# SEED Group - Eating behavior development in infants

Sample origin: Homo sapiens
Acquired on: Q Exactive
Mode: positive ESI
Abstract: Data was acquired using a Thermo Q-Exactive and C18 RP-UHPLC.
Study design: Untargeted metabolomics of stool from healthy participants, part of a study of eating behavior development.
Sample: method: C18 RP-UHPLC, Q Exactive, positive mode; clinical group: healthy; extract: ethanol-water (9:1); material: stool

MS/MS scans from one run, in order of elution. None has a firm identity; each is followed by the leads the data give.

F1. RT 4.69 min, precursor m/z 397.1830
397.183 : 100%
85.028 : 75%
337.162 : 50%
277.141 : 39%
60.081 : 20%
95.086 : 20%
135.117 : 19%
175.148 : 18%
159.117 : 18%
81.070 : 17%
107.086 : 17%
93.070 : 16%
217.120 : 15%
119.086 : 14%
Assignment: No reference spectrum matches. No formula scored well. Mass differences fit C2H4O2 to 337.162, C6H12O6 to 217.120. By mass alone: 159.117 C12H15+, 135.117 C10H15+, 119.086 C9H11+, 107.086 C8H11+, 95.086 C7H11+, 93.070 C7H9+, 85.028 C4H5O2+, 81.070 C6H9+, 60.081 C3H10N+.

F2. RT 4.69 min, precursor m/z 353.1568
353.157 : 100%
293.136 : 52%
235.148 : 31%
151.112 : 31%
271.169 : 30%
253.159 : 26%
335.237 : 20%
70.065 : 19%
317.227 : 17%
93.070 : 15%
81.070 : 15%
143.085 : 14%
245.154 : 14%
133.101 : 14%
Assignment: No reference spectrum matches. No formula scored well. Mass differences fit C2H4O2 to 293.136. By mass alone: 151.112 C10H15O+, 143.085 C11H11+, 93.070 C7H9+, 81.070 C6H9+, 70.065 C4H8N+.

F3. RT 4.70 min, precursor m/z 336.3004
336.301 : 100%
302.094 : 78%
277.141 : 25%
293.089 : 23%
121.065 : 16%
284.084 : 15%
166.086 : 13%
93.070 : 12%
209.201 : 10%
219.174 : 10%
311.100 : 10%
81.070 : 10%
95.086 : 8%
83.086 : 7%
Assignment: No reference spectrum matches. No formula scored well. By mass alone: 121.065 C8H9O+, 95.086 C7H11+, 93.070 C7H9+, 83.086 C6H11+, 81.070 C6H9+.
